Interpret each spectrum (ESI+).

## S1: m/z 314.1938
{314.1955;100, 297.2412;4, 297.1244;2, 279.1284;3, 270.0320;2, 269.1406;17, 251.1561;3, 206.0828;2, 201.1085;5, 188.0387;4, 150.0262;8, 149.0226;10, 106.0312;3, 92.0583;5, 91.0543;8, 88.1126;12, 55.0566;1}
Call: Low-mass fragments fit 91.0543 C7H7+, 88.1126 C5H14N+. Commonly read as 91.0543 (benzyl or tropylium), though other structures fit. tR 0.4 min.

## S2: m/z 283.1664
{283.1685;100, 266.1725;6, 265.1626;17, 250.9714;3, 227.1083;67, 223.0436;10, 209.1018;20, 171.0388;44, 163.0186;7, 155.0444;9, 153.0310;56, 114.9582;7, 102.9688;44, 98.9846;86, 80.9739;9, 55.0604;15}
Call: Tentative composition C17H24NaO2+. This ion alone may not settle the call. tR 0.6 min.

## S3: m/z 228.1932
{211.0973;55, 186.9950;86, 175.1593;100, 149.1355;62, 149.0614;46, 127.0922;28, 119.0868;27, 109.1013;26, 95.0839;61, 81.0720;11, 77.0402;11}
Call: Tentative composition C13H26NO2+. This scan alone may not settle the call. Some main peaks are unassigned, so the spectrum may be mixed. tR 0.9 min.

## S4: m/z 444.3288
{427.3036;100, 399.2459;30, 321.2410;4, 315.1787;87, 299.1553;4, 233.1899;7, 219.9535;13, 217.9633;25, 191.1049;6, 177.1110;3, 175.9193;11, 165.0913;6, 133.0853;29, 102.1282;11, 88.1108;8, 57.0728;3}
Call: [M+NH4]+ of C24H42O6, probably CC(C)(C)CC(C)(C)c1ccc(OCCOCCOCCOCCOCCO)cc1. Likely class: Benzene and substituted derivatives. tR 1.2 min.
Structure candidates for C24H42O6 [M+NH4]+, most likely first: CC(C)(C)CC(C)(C)c1ccc(OCCOCCOCCOCCOCCO)cc1 (0.70); CCCCCC(C)(C)c1ccc(OCCOCCOCCOCCOCCO)cc1 (0.03); other (0.27)

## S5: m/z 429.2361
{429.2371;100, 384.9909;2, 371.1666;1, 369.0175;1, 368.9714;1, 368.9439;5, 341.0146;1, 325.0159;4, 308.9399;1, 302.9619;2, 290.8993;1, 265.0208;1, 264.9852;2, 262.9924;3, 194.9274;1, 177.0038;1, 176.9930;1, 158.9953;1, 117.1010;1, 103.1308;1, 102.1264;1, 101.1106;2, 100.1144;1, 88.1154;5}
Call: Low-mass fragments fit 117.1010 C5H13N2O+, 102.1264 C6H16N+. tR 1.8 min.

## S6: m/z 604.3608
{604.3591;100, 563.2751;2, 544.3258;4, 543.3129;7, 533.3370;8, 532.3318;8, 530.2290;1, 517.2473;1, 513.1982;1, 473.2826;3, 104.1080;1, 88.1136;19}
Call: Low-mass fragments fit 104.1080 C5H14NO+, 88.1136 C5H14N+. tR 1.9 min.

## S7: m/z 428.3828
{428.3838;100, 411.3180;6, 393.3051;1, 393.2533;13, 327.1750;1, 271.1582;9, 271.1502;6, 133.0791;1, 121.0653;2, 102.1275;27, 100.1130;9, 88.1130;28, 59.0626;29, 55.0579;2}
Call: Tentative composition C24H50N3O3+. This ion alone may not settle the call. tR 1.9 min.

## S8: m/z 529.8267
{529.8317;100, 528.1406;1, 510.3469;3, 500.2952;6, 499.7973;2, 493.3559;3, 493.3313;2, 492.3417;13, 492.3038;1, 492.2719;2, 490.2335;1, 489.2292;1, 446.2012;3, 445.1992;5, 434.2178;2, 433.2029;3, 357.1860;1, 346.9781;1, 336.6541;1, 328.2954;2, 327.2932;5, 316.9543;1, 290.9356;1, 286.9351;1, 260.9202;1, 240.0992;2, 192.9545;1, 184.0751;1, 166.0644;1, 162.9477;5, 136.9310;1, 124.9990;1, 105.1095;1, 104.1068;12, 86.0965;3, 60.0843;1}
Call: Low-mass fragments fit 104.1068 C5H14NO+, 86.0965 C5H12N+. Commonly read as 104.1068 (choline), though other structures fit. tR 1.9 min.

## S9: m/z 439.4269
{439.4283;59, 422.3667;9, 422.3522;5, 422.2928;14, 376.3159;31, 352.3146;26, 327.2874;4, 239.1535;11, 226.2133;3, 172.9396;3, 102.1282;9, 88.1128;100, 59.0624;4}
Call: Low-mass fragments fit 102.1282 C6H16N+, 88.1128 C5H14N+. tR 2.1 min.

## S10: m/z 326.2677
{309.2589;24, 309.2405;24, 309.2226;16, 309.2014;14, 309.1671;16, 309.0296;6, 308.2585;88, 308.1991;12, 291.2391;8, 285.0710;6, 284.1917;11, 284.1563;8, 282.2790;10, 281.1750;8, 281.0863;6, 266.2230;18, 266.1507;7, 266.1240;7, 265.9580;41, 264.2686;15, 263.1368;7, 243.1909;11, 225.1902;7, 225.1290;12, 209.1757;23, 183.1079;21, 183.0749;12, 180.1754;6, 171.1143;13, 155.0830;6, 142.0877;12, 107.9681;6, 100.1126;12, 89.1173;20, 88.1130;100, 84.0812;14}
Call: Precursor loses NH3 to 309.2405, H2O to 308.2585. Low-mass fragments fit 142.0877 C7H12NO2+, 100.1126 C6H14N+, 88.1130 C5H14N+, 84.0812 C5H10N+. tR 2.3 min.

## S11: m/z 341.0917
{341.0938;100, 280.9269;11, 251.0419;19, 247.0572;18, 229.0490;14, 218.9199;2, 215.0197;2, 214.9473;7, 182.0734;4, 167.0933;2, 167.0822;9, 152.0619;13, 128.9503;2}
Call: Formula candidates: C13H17N4O5S+ 0.09. tR 2.4 min.

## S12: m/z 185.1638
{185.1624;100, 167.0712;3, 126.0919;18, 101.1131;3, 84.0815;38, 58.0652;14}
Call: Formula candidates: C10H21N2O+ 0.52. The first would be C10H20N2O as [M+H]+. Precursor loses C3H9N to 126.0919. Low-mass fragments fit 84.0815 C5H10N+, 58.0652 C3H8N+. Commonly read as 84.0815 (lysine or pipecolate immonium), though other structures fit. tR 2.6 min.

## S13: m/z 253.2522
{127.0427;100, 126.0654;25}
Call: Tentative composition C17H33O+. This ion alone may not settle the call. tR 3.2 min.

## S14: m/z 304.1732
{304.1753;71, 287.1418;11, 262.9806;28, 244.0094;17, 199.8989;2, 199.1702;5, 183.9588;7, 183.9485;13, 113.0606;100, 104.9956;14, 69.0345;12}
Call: [M+NH4]+ of C14H22O6, probably C=C(C)C(=O)OCCOCCOCCOC(=O)C(=C)C. tR 4.7 min.
Structure candidates for C14H22O6 [M+NH4]+, most likely first: C=C(C)C(=O)OCCOCCOCCOC(=O)C(=C)C (0.70); other (0.30)

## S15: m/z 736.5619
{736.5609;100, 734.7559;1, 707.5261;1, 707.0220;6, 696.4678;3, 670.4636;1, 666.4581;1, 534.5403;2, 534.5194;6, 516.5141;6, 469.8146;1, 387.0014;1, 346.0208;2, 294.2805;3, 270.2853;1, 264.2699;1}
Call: Tentative composition C41H80NNaO6P+. This ion alone may not settle the call. tR 6.1 min.

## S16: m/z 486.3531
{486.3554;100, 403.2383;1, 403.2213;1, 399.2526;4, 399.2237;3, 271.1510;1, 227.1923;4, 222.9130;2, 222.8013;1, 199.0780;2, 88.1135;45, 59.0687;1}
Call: Tentative composition C28H49NNaO4+. This ion alone may not settle the call. tR 6.2 min.

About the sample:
Method: reversed-phase LC-MS, positive mode, QTOF
Material: lipid standards
Run type: standard
Title: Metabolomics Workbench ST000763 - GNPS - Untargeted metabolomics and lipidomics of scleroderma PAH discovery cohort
